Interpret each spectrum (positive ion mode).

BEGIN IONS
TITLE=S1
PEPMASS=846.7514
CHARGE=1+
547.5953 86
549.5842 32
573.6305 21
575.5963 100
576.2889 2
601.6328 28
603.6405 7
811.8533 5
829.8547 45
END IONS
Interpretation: Best ion formula, uncertain: C53H100NO6+. This scan alone may not settle the call. Observed at 27.2 min.

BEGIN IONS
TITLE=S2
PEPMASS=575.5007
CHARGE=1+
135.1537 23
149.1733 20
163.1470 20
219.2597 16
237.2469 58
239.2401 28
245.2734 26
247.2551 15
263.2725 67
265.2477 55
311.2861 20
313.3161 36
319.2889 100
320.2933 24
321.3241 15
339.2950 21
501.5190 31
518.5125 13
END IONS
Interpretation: Composition C37H67O4+; not identified further. This scan alone may not settle the call. Observed at 27.3 min.

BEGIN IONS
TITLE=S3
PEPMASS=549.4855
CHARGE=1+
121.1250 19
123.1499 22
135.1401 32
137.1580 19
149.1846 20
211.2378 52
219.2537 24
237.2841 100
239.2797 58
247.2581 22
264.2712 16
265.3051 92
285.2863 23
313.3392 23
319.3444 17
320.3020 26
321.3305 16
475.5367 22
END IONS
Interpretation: Composition C35H65O4+; not identified further. This scan alone may not settle the call. Observed at 27.3 min.

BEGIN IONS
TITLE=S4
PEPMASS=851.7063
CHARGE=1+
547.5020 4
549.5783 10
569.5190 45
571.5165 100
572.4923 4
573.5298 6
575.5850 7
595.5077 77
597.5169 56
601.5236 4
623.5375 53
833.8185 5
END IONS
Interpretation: Composition C53H96NaO6+; not identified further. This scan alone may not settle the call. Observed at 27.3 min.

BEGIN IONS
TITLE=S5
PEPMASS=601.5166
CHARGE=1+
93.0695 16 C7H9+
95.0852 59 C7H11+
97.1008 18 C7H13+
107.0852 15 C8H11+
109.1009 40 C8H13+
111.1166 9 C8H15+
121.1010 32 C9H13+
123.1166 24 C9H15+
133.1010 10 C10H13+
135.1167 29 C10H15+
137.1323 12 C10H17+
149.1323 16 C11H17+
161.1323 9 C12H17+
163.1480 10 C12H19+
247.2416 9 C18H31+
263.2366 22 C18H31O+
265.2523 17 C18H33O+
601.5179 100 precursor
END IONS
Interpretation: Best ion formula, uncertain: C39H69O4+. Observed at 27.3 min.

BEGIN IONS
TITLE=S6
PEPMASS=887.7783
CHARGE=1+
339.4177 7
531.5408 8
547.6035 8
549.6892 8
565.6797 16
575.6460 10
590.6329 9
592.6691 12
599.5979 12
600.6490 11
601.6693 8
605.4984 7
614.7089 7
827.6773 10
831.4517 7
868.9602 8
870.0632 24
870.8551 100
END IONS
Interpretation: Composition C55H103N2O6+; not identified further. Another ion of the same compound would help confirm this. Observed at 27.3 min.

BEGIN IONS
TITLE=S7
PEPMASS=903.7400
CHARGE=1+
599.5823 6
601.5893 10
602.5559 5
603.5655 7 C38H76NaO3+
604.5833 4
605.5985 4
621.5873 82
622.7791 4
623.5587 100
624.5767 3
625.5568 17 C42H73O3+
885.8662 18
END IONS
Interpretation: C57H100NaO6+; most likely C57H100O6 as [M+Na]+. No structure assigned. This scan alone may not settle the call. Observed at 27.4 min.

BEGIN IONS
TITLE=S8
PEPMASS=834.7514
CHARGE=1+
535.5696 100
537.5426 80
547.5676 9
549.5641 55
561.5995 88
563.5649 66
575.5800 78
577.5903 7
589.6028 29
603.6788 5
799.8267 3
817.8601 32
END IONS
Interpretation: Best ion formula, uncertain: C52H100NO6+. This scan alone may not settle the call. Observed at 27.5 min.

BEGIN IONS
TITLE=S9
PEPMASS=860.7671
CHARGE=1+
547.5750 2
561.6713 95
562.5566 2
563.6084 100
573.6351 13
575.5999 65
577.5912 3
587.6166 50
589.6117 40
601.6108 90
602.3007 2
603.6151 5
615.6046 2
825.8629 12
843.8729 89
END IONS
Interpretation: Best ion formula, uncertain: C54H102NO6+. Observed at 27.5 min.

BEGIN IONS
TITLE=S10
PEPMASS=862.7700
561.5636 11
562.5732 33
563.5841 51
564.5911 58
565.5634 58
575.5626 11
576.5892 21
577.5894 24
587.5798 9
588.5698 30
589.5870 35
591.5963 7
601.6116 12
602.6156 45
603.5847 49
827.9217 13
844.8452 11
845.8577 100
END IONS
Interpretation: Best ion formula, uncertain: C54H102NO6+. What was isolated is the M+2 isotope of that ion. Observed at 27.6 min.

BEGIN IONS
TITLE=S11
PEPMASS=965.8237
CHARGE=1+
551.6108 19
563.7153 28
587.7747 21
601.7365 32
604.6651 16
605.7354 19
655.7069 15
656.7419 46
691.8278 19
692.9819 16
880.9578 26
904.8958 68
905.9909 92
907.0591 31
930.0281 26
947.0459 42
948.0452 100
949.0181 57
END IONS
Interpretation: Best ion formula, uncertain: C61H109N2O6+. Another ion of the same compound would help confirm this. Observed at 27.6 min.

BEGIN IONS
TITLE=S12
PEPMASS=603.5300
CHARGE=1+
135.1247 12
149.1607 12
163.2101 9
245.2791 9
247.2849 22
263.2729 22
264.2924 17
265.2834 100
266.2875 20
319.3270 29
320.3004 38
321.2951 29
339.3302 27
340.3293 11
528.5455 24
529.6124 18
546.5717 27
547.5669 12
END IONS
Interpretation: Composition C39H71O4+; not identified further. This scan alone may not settle the call. Observed at 27.8 min.

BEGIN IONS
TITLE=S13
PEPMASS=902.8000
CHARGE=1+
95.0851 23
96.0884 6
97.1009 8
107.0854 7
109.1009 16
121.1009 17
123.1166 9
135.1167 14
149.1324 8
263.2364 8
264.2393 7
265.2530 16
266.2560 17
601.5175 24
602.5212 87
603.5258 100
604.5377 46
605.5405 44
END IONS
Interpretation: Fragments with one fitting formula: 149.1324 C11H17+, 135.1167 C10H15+, 123.1166 C9H15+, 121.1009 C9H13+, 109.1009 C8H13+, 107.0854 C8H11+, 97.1009 C7H13+, 95.0851 C7H11+. Observed at 27.8 min.

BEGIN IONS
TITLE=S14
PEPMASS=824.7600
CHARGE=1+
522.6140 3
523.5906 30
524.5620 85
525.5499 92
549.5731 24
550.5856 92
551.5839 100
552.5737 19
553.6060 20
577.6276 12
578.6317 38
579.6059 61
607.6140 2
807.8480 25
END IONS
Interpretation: Best ion formula, uncertain: C51H100NO6+. What was isolated is the M+2 isotope of that ion. Observed at 27.8 min.

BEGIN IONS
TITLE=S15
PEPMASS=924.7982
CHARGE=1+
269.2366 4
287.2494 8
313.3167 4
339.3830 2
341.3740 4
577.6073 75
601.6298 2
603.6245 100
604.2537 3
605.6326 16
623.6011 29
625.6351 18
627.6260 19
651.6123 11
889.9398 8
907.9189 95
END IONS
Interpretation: Best ion formula, uncertain: C59H106NO6+. Observed at 27.8 min.

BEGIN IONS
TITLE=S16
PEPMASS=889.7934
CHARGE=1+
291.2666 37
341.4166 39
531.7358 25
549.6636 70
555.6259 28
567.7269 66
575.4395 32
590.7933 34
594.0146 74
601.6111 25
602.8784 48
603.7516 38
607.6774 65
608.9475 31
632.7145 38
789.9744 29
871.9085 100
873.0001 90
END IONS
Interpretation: Composition C55H105N2O6+; not identified further. Another ion of the same compound would help confirm this. Observed at 27.8 min.

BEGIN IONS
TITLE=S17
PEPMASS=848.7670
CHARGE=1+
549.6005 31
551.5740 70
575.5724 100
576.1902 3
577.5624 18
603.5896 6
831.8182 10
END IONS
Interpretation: Composition C53H102NO6+; not identified further. This scan alone may not settle the call. Observed at 27.8 min.

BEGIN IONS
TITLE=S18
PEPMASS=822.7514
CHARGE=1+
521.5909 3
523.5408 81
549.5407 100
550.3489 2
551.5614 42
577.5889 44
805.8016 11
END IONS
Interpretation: Composition C51H100NO6+; not identified further. This scan alone may not settle the call. Observed at 27.9 min.

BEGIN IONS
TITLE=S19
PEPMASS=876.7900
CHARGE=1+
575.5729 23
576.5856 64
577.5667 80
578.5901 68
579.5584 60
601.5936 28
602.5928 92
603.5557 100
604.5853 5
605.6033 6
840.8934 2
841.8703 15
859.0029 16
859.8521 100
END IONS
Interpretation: Best ion formula, uncertain: C55H104NO6+. What was isolated is the M+2 isotope of that ion. Observed at 27.9 min.

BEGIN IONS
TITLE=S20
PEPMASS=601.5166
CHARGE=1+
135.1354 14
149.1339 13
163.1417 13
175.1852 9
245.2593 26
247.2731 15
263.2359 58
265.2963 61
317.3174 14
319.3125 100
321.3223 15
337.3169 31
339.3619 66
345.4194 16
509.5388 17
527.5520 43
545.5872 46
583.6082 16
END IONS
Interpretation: Best ion formula, uncertain: C39H69O4+. Observed at 27.9 min.

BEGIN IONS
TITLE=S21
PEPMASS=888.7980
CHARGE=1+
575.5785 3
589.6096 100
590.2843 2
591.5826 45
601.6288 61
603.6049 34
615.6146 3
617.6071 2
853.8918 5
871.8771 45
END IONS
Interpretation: Composition C56H106NO6+; not identified further. This scan alone may not settle the call. Observed at 27.9 min.

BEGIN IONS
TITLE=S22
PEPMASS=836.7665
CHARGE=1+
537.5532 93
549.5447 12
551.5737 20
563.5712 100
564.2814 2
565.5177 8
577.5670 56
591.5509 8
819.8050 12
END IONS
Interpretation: Best ion formula, uncertain: C52H102NO6+. This scan alone may not settle the call. Observed at 28.0 min.

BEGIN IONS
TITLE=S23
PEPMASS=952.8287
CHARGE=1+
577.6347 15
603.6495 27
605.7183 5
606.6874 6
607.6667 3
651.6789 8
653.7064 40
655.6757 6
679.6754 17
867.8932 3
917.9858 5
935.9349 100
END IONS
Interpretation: Best ion formula, uncertain: C61H110NO6+. Much of the strong signal is not assigned to this ion. Observed at 28.0 min.

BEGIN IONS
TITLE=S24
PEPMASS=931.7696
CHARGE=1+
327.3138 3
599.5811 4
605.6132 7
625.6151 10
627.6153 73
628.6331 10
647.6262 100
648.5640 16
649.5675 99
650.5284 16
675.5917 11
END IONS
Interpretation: Composition C59H104NaO6+; not identified further. This scan alone may not settle the call. Observed at 28.1 min.

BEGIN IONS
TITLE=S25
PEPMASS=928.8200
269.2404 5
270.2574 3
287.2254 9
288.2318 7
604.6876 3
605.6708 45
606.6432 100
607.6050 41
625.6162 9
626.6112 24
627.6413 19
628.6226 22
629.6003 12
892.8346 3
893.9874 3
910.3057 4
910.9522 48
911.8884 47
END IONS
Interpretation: Best ion formula, uncertain: C59H108NO6+. What was isolated is the M+2 isotope of that ion. Observed at 28.2 min.

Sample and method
Organism or sample type: Homo sapiens
MS platform: LTQ Velos ETD
Study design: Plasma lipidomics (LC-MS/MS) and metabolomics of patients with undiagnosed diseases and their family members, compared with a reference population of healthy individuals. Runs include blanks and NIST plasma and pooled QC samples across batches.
Method: LC-MS/MS lipidomics, positive mode
Material: blood plasma
Project: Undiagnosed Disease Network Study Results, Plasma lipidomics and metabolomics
